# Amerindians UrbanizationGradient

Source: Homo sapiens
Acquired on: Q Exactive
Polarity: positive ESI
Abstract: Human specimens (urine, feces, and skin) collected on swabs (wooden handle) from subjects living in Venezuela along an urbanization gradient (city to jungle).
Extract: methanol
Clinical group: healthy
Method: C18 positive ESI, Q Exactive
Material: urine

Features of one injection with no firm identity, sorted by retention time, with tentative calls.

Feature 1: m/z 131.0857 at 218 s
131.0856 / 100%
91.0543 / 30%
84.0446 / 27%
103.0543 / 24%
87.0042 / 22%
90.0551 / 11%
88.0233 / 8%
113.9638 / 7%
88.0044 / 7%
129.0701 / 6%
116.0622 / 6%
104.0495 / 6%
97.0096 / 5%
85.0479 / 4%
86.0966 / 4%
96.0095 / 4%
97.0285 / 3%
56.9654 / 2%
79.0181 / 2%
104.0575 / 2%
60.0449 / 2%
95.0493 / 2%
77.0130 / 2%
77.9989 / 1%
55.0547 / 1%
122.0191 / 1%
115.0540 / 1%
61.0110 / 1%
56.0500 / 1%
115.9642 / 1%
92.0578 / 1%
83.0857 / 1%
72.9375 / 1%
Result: Losses from the precursor: C2H4 to 103.0543. Small ions: 129.0701 C10H9+, 103.0543 C8H7+, 91.0543 C7H7+. No formula scored well. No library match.

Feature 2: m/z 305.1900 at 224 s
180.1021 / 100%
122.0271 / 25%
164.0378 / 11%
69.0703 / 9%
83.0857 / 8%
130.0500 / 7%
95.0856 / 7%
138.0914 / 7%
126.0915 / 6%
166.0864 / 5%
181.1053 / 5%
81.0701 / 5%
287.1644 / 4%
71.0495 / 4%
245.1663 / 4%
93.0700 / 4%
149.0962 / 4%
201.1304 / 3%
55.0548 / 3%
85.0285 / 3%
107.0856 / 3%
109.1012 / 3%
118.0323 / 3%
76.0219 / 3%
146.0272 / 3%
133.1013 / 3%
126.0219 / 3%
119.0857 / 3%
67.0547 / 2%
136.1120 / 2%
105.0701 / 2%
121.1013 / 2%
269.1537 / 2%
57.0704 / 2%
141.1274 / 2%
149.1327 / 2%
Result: Small ions: 130.0500 C5H8NO3+, 126.0915 C7H12NO+, 95.0856 C7H11+, 83.0857 C6H11+, 69.0703 C5H9+. No formula scored well. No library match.

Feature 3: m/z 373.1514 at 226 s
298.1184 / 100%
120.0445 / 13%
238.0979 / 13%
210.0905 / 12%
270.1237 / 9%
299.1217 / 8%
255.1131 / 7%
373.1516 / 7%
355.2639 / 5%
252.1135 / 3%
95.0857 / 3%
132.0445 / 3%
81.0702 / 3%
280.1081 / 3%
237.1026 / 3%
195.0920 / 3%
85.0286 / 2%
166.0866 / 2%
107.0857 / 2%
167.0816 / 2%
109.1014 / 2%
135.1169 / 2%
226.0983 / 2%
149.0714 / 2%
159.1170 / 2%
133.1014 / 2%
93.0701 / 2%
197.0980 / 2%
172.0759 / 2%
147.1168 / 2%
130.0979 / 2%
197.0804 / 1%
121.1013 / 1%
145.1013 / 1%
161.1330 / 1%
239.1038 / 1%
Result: Losses from the precursor: C2H5NO2 to 298.1184. Candidate ion formulas, none certain: C18H21N4O5+ (score 0.24, explains 90%). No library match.

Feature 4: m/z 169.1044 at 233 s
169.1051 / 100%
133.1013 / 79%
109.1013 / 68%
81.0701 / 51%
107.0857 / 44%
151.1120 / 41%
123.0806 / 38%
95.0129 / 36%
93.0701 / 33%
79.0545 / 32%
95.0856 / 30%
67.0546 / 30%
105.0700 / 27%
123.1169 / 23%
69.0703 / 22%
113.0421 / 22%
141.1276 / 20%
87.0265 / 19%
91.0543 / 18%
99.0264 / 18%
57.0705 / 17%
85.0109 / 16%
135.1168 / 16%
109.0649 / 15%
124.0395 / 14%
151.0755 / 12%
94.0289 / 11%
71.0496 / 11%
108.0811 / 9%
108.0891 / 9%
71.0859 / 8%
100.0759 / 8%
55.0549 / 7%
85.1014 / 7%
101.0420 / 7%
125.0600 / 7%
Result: Best ion formula, uncertain: C10H17S+. Estimated probability 0.76.
Fragment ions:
- 55.0549 C4H7+
- 57.0705 C4H9+
- 67.0546 C5H7+
- 69.0703 C5H9+
- 71.0859 C5H11+ (loss of C5H6S)
- 79.0545 C6H7+ (loss of C4H10S)
- 81.0701 C6H9+ (loss of C4H8S)
- 85.0109 C4H5S+ (loss of C6H12)
- 85.1014 C6H13+ (loss of C4H4S)
- 87.0265 C4H7S+ (loss of C6H10)
- 91.0543 C7H7+ (loss of C3H10S)
- 93.0701 C7H9+ (loss of C3H8S)
- 95.0856 C7H11+ (loss of C3H6S)
- 99.0264 C5H7S+ (loss of C5H10)
- 101.0420 C5H9S+ (loss of C5H8)
- 105.0700 C8H9+ (loss of C2H8S)
- 107.0857 C8H11+ (loss of C2H6S)
- 109.1013 C8H13+ (loss of C2H4S)
- 113.0421 C6H9S+ (loss of C4H8)
- 123.1169 C9H15+ (loss of CH2S)
- 133.1013 C10H13+ (loss of H4S)
- 135.1168 C10H15+ (loss of H2S)
- 169.1051 precursor
Candidates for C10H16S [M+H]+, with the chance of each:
- 2,6,6-trimethylbicyclo[3.1.1]hept-2-ene-1-thiol, CC1=CCC2CC1(S)C2(C)C: 7%
- 2-methyl-2-(4-methylcyclohex-3-en-1-yl)thiirane, CC1=CCC(C2(C)CS2)CC1: 6%
- 4,7,7-trimethyl-6-thiabicyclo[3.2.1]oct-3-ene, CC1=CCC2CC1SC2(C)C: 5%
- Thiocamphor, CC12CCC(CC1=S)C2(C)C: 4%
- something else: 78%

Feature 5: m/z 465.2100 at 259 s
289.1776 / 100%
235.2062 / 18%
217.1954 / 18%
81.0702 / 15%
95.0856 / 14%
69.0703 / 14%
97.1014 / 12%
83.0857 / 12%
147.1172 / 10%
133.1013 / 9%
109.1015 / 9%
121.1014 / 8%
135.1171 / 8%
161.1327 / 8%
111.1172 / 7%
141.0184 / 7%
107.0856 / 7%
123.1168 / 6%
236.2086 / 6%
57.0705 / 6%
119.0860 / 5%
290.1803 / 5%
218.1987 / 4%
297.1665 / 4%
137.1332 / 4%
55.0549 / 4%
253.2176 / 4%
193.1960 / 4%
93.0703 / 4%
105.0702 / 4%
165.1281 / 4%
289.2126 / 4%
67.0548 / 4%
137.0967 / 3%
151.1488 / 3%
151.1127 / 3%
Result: C22H34NaO9+; most likely C22H34O9 as [M+Na]+. No structure assigned. This ion alone may not settle the call. Estimated probability 0.83.
Fragment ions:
- 55.0549 C4H7+
- 57.0705 C4H9+
- 69.0703 C5H9+
- 81.0702 C6H9+
- 83.0857 C6H11+
- 95.0856 C7H11+
- 97.1014 C7H13+
- 107.0856 C8H11+
- 109.1015 C8H13+
- 111.1172 C8H15+
- 119.0860 C9H11+
- 121.1014 C9H13+
- 123.1168 C9H15+
- 133.1013 C10H13+
- 135.1171 C10H15+
- 137.1332 C10H17+
- 141.0184 C6H5O4+
- 147.1172 C11H15+
- 161.1327 C12H17+
- 193.1960 C14H25+
- 217.1954 C16H25+
- 235.2062 C16H27O+
- 253.2176 C16H29O2+
- 289.1776 C16H26NaO3+
- 297.1665 C14H26NaO5+

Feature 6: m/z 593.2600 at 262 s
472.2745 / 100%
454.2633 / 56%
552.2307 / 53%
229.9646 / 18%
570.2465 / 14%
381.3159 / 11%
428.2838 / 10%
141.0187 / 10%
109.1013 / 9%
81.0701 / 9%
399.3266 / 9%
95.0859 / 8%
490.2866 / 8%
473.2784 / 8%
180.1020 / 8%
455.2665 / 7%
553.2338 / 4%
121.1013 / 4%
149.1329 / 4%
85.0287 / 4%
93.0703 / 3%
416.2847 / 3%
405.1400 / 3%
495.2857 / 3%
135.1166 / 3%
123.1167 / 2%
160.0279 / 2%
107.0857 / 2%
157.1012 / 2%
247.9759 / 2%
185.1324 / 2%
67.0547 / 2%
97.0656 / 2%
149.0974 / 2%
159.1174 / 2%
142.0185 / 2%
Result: Small ions: 141.0187 C6H5O4+, 109.1013 C8H13+, 95.0859 C7H11+, 81.0701 C6H9+. No formula scored well. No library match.

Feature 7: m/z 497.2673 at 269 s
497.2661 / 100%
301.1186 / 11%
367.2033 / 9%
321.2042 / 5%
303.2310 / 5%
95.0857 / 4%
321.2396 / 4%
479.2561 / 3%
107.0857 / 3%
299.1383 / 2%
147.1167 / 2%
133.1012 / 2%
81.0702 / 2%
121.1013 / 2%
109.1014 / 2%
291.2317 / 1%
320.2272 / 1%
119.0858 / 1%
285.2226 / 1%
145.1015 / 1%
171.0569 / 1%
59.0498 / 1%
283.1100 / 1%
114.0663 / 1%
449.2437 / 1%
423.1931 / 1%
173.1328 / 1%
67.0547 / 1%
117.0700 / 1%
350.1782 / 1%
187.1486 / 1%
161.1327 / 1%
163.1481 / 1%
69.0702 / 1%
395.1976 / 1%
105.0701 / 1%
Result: C23H42N2NaO6S+; most likely C23H42N2O6S as [M+Na]+. No structure assigned. This ion alone may not settle the call. Estimated probability 0.74.
Fragment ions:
- 59.0498 C3H7O+
- 67.0547 C5H7+
- 69.0702 C5H9+
- 81.0702 C6H9+
- 95.0857 C7H11+
- 105.0701 C8H9+
- 107.0857 C8H11+
- 109.1014 C8H13+
- 117.0700 C9H9+
- 119.0858 C9H11+
- 121.1013 C9H13+
- 133.1012 C10H13+
- 145.1015 C11H13+
- 147.1167 C11H15+
- 161.1327 C12H17+
- 163.1481 C12H19+
- 171.0569 C5H12N2NaOS+
- 173.1328 C13H17+
- 187.1486 C14H19+
- 285.2226 C20H29O+
- 291.2317 C19H31O2+
- 301.1186 C11H22N2NaO4S+
- 320.2272 C16H34NO3S+
- 321.2042 C17H30NaO4+
- 350.1782 C17H29NNaO3S+
- 367.2033 C17H32N2NaO3S+
- 395.1976 C18H32N2NaO4S+
- 423.1931 C19H32N2NaO5S+ (loss of C4H10O)
- 449.2437 C22H38N2NaO4S+ (loss of CH4O2)
- 479.2561 C23H40N2NaO5S+ (loss of H2O)
- 497.2661 precursor

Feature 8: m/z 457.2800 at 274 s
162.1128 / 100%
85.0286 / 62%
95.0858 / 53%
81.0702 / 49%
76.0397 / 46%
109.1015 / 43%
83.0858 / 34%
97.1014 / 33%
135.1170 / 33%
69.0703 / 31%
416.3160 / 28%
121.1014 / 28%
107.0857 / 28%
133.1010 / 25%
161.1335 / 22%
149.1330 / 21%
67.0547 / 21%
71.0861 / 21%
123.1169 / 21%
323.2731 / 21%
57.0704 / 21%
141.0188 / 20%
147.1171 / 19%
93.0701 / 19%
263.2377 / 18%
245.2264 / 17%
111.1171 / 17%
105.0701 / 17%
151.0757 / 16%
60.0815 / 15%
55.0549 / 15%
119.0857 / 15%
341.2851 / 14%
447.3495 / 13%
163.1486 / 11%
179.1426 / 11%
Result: Best ion formula, uncertain: C24H41O8+. Estimated probability 0.55.
Fragment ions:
- 55.0549 C4H7+
- 57.0704 C4H9+
- 67.0547 C5H7+
- 69.0703 C5H9+
- 71.0861 C5H11+
- 81.0702 C6H9+
- 83.0858 C6H11+
- 85.0286 C4H5O2+
- 93.0701 C7H9+
- 95.0858 C7H11+
- 97.1014 C7H13+
- 105.0701 C8H9+
- 107.0857 C8H11+
- 109.1015 C8H13+
- 111.1171 C8H15+
- 119.0857 C9H11+
- 121.1014 C9H13+
- 123.1169 C9H15+
- 133.1010 C10H13+
- 135.1170 C10H15+
- 141.0188 C6H5O4+
- 147.1171 C11H15+
- 149.1330 C11H17+
- 151.0757 C9H11O2+
- 161.1335 C12H17+
- 163.1486 C12H19+
- 179.1426 C12H19O+
- 245.2264 C18H29+
- 263.2377 C18H31O+

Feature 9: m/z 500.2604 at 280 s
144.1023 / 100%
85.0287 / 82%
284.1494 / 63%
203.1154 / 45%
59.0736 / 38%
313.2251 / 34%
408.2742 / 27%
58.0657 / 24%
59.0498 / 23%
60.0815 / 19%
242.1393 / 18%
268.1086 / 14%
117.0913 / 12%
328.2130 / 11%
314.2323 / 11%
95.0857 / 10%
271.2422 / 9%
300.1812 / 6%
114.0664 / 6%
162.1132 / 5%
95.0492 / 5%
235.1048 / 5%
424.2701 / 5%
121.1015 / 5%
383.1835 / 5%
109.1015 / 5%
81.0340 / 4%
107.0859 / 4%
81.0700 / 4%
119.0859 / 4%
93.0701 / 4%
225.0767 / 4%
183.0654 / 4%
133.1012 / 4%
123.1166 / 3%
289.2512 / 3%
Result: Small ions: 162.1132 C7H16NO3+, 144.1023 C7H14NO2+, 117.0913 C6H13O2+, 114.0664 C4H8N3O+, 95.0857 C7H11+, 95.0492 C6H7O+, 85.0287 C4H5O2+, 60.0815 C3H10N+, 59.0498 C3H7O+, 58.0657 C3H8N+. No formula scored well. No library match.

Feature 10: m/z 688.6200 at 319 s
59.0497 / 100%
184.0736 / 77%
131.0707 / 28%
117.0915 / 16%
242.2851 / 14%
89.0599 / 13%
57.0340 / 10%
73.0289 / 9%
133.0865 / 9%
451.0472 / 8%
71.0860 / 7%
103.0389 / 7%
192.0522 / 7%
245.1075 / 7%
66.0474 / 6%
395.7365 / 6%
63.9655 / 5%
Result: Small ions: 133.0865 C6H13O3+, 131.0707 C6H11O3+, 117.0915 C6H13O2+, 103.0389 C4H7O3+, 89.0599 C4H9O2+, 73.0289 C3H5O2+, 71.0860 C5H11+, 59.0497 C3H7O+, 57.0340 C3H5O+. No formula scored well. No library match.

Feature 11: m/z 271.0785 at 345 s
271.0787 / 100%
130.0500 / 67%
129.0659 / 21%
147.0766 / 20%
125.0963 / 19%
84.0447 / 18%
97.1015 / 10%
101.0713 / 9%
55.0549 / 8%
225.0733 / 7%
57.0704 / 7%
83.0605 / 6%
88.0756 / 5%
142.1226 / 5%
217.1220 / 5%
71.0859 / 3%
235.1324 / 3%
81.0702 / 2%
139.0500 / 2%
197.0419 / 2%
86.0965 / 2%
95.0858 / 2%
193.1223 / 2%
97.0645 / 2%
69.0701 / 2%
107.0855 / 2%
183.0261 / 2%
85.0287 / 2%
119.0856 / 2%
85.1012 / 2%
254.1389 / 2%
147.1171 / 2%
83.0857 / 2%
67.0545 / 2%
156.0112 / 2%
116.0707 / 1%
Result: Losses from the precursor: CH2O2 to 225.0733. Small ions: 147.0766 C5H11N2O3+, 130.0500 C5H8NO3+, 129.0659 C5H9N2O2+, 101.0713 C4H9N2O+, 88.0756 C4H10NO+, 84.0447 C4H6NO+, 83.0605 C4H7N2+, 57.0704 C4H9+, 55.0549 C4H7+. Candidate ion formulas, none certain: C8H11N6O5+ (score 0.33, explains 75%). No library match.

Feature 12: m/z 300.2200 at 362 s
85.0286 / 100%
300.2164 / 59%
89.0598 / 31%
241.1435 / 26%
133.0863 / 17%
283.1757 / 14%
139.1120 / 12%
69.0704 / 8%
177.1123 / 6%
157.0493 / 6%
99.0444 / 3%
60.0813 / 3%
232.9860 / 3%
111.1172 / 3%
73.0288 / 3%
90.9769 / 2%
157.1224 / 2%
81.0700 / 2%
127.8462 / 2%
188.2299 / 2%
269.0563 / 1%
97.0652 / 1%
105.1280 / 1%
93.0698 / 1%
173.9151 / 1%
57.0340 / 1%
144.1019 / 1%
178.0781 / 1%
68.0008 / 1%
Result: Best ion formula, uncertain: C16H30NO4+. Estimated probability 0.80.
Fragment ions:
- 69.0704 C5H9+
- 85.0286 C4H5O2+
- 139.1120 C9H15O+
- 157.0493 C7H9O4+
- 241.1435 C13H21O4+ (loss of C3H9N)
- 300.2164 precursor

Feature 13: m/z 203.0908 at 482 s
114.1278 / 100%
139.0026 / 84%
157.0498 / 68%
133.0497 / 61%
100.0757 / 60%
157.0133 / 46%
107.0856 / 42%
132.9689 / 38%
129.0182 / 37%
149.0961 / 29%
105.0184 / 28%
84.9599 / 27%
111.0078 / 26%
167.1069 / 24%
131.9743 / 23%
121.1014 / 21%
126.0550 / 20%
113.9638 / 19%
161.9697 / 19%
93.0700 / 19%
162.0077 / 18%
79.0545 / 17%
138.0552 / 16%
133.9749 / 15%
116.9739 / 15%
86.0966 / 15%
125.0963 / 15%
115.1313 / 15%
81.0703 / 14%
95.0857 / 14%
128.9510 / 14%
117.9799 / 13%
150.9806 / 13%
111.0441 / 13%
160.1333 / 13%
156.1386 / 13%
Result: Losses from the precursor: C2H6O to 157.0498. Small ions: 138.0552 C7H8NO2+, 125.0963 C8H13O+, 105.0184 C3H5O4+, 95.0857 C7H11+, 93.0700 C7H9+, 81.0703 C6H9+, 79.0545 C6H7+. No formula scored well. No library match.

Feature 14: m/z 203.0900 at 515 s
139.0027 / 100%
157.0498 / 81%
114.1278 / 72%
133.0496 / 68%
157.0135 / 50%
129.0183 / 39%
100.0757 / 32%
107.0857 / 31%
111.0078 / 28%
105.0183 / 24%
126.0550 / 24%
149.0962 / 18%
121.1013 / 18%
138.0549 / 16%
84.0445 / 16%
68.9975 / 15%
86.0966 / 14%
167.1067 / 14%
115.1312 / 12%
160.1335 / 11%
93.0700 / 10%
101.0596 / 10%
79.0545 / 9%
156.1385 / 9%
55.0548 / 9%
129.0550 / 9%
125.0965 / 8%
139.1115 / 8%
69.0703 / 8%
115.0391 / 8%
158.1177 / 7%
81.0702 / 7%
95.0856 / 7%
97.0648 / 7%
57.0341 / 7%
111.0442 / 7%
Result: Small ions: 129.0550 C6H9O3+, 125.0965 C8H13O+, 115.0391 C5H7O3+, 111.0442 C6H7O2+, 105.0183 C3H5O4+, 95.0856 C7H11+, 93.0700 C7H9+, 84.0445 C4H6NO+, 81.0702 C6H9+, 79.0545 C6H7+, 69.0703 C5H9+. No formula scored well. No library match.

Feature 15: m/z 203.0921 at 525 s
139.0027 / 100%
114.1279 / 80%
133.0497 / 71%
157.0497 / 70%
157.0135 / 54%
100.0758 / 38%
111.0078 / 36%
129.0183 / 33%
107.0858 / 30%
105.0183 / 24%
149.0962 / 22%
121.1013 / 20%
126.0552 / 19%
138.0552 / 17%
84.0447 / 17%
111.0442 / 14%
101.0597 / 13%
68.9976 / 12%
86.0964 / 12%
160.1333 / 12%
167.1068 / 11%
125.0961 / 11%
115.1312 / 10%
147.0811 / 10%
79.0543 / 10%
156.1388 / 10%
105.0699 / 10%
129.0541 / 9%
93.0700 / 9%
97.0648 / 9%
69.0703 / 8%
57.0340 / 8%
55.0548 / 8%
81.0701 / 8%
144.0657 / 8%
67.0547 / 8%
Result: Losses from the precursor: C2H6O to 157.0497. Small ions: 149.0962 C10H13O+, 144.0657 C6H10NO3+, 138.0552 C7H8NO2+, 126.0552 C6H8NO2+, 111.0442 C6H7O2+, 105.0183 C3H5O4+, 100.0758 C5H10NO+, 93.0700 C7H9+, 84.0447 C4H6NO+, 81.0701 C6H9+, 79.0543 C6H7+, 69.0703 C5H9+, 67.0547 C5H7+, 57.0340 C3H5O+, 55.0548 C4H7+. No formula scored well. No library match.
